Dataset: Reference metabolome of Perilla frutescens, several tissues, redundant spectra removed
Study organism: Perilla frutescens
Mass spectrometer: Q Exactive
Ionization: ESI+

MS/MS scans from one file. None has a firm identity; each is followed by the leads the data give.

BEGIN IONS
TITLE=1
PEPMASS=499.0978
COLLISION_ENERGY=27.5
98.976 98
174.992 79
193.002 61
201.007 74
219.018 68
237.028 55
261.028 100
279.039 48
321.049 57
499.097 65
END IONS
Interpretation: Precursor loses C12H20O10 to 174.992.

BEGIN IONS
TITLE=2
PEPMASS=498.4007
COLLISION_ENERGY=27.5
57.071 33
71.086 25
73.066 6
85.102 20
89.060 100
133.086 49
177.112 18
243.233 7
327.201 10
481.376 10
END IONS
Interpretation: [M+NH4]+ of C25H52O8; a weak lead is CCCCCCCCCCCOCCOCCOCCOCCOCCOCCOCCO or something close to it. Class: Organooxygen compounds.
Chance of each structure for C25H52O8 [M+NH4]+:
- 0.30 CCCCCCCCCCOCC(C)OCCOCCOCCOCCOCCOCCO
- 0.12 CCCCCCCCCCCOCCOCCOCCOCCOCCOCCOCCO
- 0.58 other

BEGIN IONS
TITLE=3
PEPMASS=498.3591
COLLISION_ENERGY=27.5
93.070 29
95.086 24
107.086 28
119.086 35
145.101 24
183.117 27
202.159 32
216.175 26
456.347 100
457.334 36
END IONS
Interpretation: Small ions: 145.101 C11H13+, 119.086 C9H11+, 107.086 C8H11+, 95.086 C7H11+, 93.070 C7H9+.

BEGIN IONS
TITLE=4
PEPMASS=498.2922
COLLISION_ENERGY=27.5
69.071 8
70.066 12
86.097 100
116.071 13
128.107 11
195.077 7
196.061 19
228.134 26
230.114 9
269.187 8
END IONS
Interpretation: Ion formula probably C23H40N5O7+.

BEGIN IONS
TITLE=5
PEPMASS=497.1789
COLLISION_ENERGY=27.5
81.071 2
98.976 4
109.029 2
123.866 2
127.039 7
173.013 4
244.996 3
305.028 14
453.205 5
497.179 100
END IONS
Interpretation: Small ions: 127.039 C6H7O3+, 109.029 C6H5O2+, 81.071 C6H9+.

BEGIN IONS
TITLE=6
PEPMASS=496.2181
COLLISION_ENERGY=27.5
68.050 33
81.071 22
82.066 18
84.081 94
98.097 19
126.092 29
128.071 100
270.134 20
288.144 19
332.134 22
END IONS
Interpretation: Likely formula C24H33NO10 ([M+H]+, ion C24H34NO10+).

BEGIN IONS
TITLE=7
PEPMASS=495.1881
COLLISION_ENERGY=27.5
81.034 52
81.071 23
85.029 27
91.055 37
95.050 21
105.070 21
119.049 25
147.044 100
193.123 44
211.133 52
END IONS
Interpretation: Small ions: 105.070 C8H9+, 95.050 C6H7O+, 91.055 C7H7+. Possible markers: 91.055 (benzyl or tropylium).

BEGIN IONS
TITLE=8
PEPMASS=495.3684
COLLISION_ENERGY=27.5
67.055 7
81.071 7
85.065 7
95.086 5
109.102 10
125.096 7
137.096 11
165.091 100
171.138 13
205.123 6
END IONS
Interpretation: Likely formula C29H50O6 ([M+H]+, ion C29H51O6+). Class: Prenol lipids.

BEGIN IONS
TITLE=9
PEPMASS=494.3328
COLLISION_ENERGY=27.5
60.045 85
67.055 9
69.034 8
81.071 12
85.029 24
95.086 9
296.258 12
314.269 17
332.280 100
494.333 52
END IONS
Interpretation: Ion formula probably C24H48NO9+. The call may need more than this one scan.

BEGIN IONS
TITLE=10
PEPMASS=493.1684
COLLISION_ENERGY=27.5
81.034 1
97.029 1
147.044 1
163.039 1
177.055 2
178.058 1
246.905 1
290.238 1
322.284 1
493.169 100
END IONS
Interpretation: Ion formula probably C22H30NaO11+.

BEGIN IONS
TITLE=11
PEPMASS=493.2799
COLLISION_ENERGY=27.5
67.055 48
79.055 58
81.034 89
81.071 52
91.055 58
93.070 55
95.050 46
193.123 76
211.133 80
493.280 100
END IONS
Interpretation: Ion formula probably C27H41O8+.

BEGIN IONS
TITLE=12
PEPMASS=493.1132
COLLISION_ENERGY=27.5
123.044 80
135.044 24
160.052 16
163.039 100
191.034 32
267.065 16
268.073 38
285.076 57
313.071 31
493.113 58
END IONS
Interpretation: Likely formula C26H20O10 ([M+H]+, ion C26H21O10+).
Chance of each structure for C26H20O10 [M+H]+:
- 0.10 O=C(O)C=Cc1ccc2c(c1)OC(c1ccc(O)c(O)c1)C(c1cc(O)c(O)cc1C=CC(=O)O)O2
- 0.08 O=C(O)C=Cc1ccc2c(c1)OC(c1cc(O)c(O)cc1C=CC(=O)O)C(c1ccc(O)c(O)c1)O2
- 0.82 other

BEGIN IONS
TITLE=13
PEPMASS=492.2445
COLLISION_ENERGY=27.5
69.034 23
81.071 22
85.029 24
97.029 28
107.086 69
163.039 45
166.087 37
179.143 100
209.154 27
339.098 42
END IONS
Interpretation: Ion formula probably C22H38NO11+.

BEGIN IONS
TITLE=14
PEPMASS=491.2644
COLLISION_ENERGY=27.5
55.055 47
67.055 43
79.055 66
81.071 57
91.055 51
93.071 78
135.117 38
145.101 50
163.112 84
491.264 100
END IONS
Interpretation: Small ions: 163.112 C11H15O+, 145.101 C11H13+, 135.117 C10H15+, 93.071 C7H9+, 91.055 C7H7+. Possible markers: 91.055 (benzyl or tropylium).

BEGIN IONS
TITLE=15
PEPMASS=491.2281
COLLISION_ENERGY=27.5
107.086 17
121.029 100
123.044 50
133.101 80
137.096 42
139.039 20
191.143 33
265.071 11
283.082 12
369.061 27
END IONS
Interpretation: Likely formula C26H34O9 ([M+H]+, ion C26H35O9+). Class: Fatty Acyls.
Chance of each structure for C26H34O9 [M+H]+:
- 0.15 CC1=CC(=O)CC(C)(C)C1C=CC(C)OC1OC(COC(=O)c2ccc(O)cc2)C(O)C(O)C1O (in silico)
- 0.85 other

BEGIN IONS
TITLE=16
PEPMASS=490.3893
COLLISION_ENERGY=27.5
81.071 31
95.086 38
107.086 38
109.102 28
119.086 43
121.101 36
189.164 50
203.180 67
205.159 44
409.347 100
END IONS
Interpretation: [M+NH4]+ of C30H48O4; probably Maslinic acid, CC1(C)CCC2(C(=O)O)CCC3(C)C(=CCC4C5(C)CC(O)C(O)C(C)(C)C5CCC43C)C2C1 or a near isomer. Class: Prenol lipids.
Chance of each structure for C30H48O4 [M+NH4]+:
- 0.33 Maslinic acid, CC1(C)CCC2(C(=O)O)CCC3(C)C(=CCC4C5(C)CC(O)C(O)C(C)(C)C5CCC43C)C2C1
- 0.20 Corosolic acid, CC1CCC2(C(=O)O)CCC3(C)C(=CCC4C5(C)CC(O)C(O)C(C)(C)C5CCC43C)C2C1C
- 0.47 other

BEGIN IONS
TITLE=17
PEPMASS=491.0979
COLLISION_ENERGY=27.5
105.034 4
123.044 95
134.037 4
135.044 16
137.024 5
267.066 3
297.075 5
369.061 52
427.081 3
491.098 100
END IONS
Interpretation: Ion formula probably C26H19O10+.
Chance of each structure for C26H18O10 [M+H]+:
- 0.38 Hypholomine B, O=c1cc(O)cc(C2c3c(cc(C=Cc4ccc(O)c(O)c4)oc3=O)OC2c2ccc(O)c(O)c2)o1
- 0.62 other

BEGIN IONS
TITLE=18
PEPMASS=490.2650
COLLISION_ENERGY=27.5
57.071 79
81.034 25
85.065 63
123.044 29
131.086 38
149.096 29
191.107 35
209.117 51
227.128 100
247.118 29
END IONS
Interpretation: Ion formula probably C23H40NO10+.

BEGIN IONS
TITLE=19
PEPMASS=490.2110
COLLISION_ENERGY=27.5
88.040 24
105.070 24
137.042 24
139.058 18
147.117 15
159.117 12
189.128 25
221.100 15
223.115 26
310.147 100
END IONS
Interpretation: Tentative formulas, best first: C22H36NO9S+ (90% of fragment height). Precursor loses C6H12O6 to 310.147. Small ions: 159.117 C12H15+, 147.117 C11H15+, 105.070 C8H9+.

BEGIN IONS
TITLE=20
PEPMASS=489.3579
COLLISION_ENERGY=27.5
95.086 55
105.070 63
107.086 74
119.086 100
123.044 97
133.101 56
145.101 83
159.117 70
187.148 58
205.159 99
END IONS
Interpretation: Likely formula C30H48O5 ([M+H]+, ion C30H49O5+). Class: Prenol lipids.
Chance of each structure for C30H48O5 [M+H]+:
- 0.11 euscaphic acid, CC1CCC2(C(=O)O)CCC3(C)C(=CCC4C5(C)CC(O)C(O)C(C)(C)C5CCC43C)C2C1(C)O
- 0.09 Asiatic Acid, CC1CCC2(C(=O)O)CCC3(C)C(=CCC4C5(C)CC(O)C(O)C(C)(CO)C5CCC43C)C2C1C
- 0.05 CC1CC(C(=O)O)C2CCC3(C)C(=CCC4C5(C)CC(O)C(O)C(C)(CO)C5CCC43C)C2C1C
- 0.03 CC1CCC2(C(=O)O)CCC3(C)C(=CCC4C5(C)CCC(O)(O)C(C)(CO)C5CCC43C)C2C1C
- 0.03 arjunic acid, CC1(C)CCC2(C(=O)O)CCC3(C)C(=CCC4C5(C)CC(O)C(O)C(C)(C)C5CCC43C)C2C1O
- 0.69 other

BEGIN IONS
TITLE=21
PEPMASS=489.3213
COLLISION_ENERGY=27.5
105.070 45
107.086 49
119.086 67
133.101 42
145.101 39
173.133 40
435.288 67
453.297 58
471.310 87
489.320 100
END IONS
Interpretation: Ion formula C29H45O6+; adduct and structure open. Class: Steroids and steroid derivatives.

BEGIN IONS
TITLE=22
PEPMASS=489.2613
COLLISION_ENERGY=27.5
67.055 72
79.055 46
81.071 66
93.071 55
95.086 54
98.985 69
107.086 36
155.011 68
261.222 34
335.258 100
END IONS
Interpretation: Ion formula probably C24H42O8P+.

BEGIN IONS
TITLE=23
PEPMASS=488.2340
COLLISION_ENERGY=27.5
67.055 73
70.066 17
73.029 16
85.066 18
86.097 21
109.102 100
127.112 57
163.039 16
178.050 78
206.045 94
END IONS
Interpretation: Ion formula probably C19H38NO13+.

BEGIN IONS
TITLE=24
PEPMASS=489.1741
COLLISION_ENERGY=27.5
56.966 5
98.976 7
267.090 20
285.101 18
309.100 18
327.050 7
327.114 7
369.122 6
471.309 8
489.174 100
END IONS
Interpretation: Unknown.

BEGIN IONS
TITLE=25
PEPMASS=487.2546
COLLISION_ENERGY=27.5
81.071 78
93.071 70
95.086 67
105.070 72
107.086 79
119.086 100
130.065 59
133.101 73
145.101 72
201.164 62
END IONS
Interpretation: Small ions: 145.101 C11H13+, 133.101 C10H13+, 130.065 C9H8N+, 119.086 C9H11+, 107.086 C8H11+, 105.070 C8H9+, 95.086 C7H11+, 93.071 C7H9+. Possible markers: 130.065 (indole methylene).

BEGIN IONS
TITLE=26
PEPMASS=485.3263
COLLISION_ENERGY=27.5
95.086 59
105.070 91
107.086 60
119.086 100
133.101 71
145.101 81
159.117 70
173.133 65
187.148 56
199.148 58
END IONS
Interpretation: Small ions: 173.133 C13H17+, 159.117 C12H15+, 145.101 C11H13+, 133.101 C10H13+, 119.086 C9H11+, 107.086 C8H11+, 105.070 C8H9+, 95.086 C7H11+.

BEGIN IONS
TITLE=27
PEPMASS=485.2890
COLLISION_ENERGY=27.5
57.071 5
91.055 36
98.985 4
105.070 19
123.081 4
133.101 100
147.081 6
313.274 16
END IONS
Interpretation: Likely CCCc1ccc(C2OC(C(O)CO)C3OC(c4ccc(CCC)cc4)OC(CCC)C3O2)cc1 (C29H40O6, [M+H]+). Class: Benzene and substituted derivatives.
Chance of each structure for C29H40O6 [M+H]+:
- 0.85 CCCc1ccc(C2OC(C(O)CO)C3OC(c4ccc(CCC)cc4)OC(CCC)C3O2)cc1
- 0.15 other

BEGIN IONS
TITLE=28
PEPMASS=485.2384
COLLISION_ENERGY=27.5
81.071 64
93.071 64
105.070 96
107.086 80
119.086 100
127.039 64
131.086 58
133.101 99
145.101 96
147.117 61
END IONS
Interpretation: Ion formula probably C24H37O10+.

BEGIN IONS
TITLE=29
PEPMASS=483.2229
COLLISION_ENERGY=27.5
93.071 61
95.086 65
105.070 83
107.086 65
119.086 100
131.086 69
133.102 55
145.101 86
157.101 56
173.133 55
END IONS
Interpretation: Likely formula C24H34O10 ([M+H]+, ion C24H35O10+).

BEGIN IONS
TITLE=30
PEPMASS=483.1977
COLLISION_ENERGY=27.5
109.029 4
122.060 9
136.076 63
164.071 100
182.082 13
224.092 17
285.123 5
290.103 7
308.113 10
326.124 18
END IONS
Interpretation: Tentative formulas, best first: C22H31N2O10+ (85% of fragment height). Top candidate: [M+H]+ of C22H30N2O10. Small ions: 136.076 C8H10NO+, 122.060 C7H8NO+. Possible markers: 136.076 (tyrosine immonium).
